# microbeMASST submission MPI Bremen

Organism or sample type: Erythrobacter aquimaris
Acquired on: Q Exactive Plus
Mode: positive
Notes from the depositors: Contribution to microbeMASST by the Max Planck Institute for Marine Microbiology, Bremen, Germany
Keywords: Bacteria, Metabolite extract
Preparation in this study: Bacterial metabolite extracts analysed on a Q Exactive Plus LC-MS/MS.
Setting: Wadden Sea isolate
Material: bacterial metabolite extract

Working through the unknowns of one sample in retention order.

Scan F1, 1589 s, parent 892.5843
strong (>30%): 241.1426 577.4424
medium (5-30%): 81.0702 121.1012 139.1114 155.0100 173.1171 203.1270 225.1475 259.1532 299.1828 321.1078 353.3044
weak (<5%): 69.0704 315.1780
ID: Fragments with one fitting formula: 173.1171 C9H17O3+, 139.1114 C9H15O+, 121.1012 C9H13+, 81.0702 C6H9+.

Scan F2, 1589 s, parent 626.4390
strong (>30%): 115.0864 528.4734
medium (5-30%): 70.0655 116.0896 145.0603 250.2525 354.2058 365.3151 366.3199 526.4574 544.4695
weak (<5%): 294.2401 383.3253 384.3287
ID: C33H65NNaO6S+; most likely C33H65NO6S as [M+Na]+. No structure assigned. Class: Fatty Acyls.
Possible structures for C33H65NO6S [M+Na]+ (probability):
  CC(C)CCCCCCCCCC=CC(O)C(CS(=O)(=O)O)NC(=O)C(O)CCCCCCCCCCCC(C)C (in silico) 0.18
  CCCCCCCCCCCCC=CC(O)C(CS(=O)(=O)O)NC(=O)C(O)CCCCCCCCCCCCCC 0.04
  not listed 0.78
Fragment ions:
  70.0655 = C4H8N+
  250.2525 = C17H32N+
  294.2401 = C16H33NNaO2+
  354.2058 = C17H33NNaO3S+
  366.3199 = C23H44NS+
  384.3287 = C23H46NOS+
  528.4734 = C33H63NNaO2+ (H2O4S lost)
  544.4695 = C33H63NNaO3+ (H2O3S lost)

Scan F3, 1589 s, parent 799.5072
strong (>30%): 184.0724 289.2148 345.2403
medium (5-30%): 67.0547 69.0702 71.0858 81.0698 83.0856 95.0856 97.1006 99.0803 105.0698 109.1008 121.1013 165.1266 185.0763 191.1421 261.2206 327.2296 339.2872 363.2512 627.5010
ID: Fragments with one fitting formula: 121.1013 C9H13+, 109.1008 C8H13+, 105.0698 C8H9+, 99.0803 C6H11O+, 97.1006 C7H13+, 95.0856 C7H11+, 83.0856 C6H11+, 81.0698 C6H9+, 71.0858 C5H11+, 69.0702 C5H9+, 67.0547 C5H7+.

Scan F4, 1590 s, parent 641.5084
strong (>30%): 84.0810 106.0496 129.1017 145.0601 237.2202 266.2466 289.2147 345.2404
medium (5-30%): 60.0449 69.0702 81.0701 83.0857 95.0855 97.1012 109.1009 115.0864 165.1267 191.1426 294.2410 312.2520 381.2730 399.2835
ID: [M+H]+ of C36H68N2O7; a weak lead is CCCCCCCCCCCCCCCC(=O)OC(CCCCCCC)CCCCCCC(=O)NCC(=O)NC(CO)C(=O)O or something close to it. Class: Carboxylic acids and derivatives.
Fragment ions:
  60.0449 = C2H6NO+
  69.0702 = C5H9+
  81.0701 = C6H9+
  83.0857 = C6H11+
  84.0810 = C5H10N+
  95.0855 = C7H11+
  97.1012 = C7H13+
  106.0496 = C3H8NO3+
  109.1009 = C8H13+
  115.0864 = C5H11N2O+
  129.1017 = C6H13N2O+
  145.0601 = C5H9N2O3+
  165.1267 = C11H17O+
  191.1426 = C13H19O+
  237.2202 = C16H29O+
  266.2466 = C17H32NO+
  289.2147 = C19H29O2+
  294.2410 = C18H32NO2+
  312.2520 = C18H34NO3+
  345.2404 = C22H33O3+
  381.2730 = C21H37N2O4+
  399.2835 = C21H39N2O5+

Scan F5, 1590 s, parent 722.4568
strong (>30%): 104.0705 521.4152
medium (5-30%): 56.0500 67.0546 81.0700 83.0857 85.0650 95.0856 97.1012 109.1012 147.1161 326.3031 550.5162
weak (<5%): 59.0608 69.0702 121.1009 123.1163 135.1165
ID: Fragments with one fitting formula: 147.1161 C11H15+, 109.1012 C8H13+, 104.0705 C4H10NO2+, 97.1012 C7H13+, 95.0856 C7H11+, 85.0650 C5H9O+, 83.0857 C6H11+, 81.0700 C6H9+, 67.0546 C5H7+, 56.0500 C3H6N+.

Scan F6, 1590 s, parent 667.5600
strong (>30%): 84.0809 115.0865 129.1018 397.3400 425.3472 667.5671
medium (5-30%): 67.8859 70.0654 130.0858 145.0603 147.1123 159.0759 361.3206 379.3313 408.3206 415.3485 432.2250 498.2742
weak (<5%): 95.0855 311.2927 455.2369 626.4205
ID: Fragments with one fitting formula: 159.0759 C6H11N2O3+, 147.1123 C6H15N2O2+, 145.0603 C5H9N2O3+, 129.1018 C6H13N2O+, 115.0865 C5H11N2O+, 84.0809 C5H10N+, 70.0654 C4H8N+. Commonly read as 84.0809 (lysine or pipecolate immonium), though other structures fit. Formula candidates: C39H75N2O6+ 0.08.

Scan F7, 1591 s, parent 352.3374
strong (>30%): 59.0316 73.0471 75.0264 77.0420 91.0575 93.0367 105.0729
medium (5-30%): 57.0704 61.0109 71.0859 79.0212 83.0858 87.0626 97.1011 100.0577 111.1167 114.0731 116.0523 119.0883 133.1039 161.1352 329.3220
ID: Fragments with one fitting formula: 111.1167 C8H15+, 97.1011 C7H13+, 83.0858 C6H11+, 71.0859 C5H11+, 57.0704 C4H9+.

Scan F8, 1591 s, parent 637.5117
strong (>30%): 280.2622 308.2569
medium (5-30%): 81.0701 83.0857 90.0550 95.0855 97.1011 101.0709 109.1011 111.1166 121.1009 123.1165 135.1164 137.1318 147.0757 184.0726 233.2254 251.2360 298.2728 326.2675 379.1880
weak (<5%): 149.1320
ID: Best ion formula, uncertain: C37H69N2O6+.
Fragment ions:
  81.0701 = C6H9+
  83.0857 = C6H11+
  90.0550 = C3H8NO2+
  95.0855 = C7H11+
  97.1011 = C7H13+
  101.0709 = C4H9N2O+
  109.1011 = C8H13+
  111.1166 = C8H15+
  121.1009 = C9H13+
  123.1165 = C9H15+
  135.1164 = C10H15+
  137.1318 = C10H17+
  147.0757 = C5H11N2O3+
  149.1320 = C11H17+
  184.0726 = C9H12O4+•
  233.2254 = C17H29+
  251.2360 = C17H31O+
  280.2622 = C18H34NO+
  298.2728 = C18H36NO2+
  308.2569 = C19H34NO2+
  326.2675 = C19H36NO3+
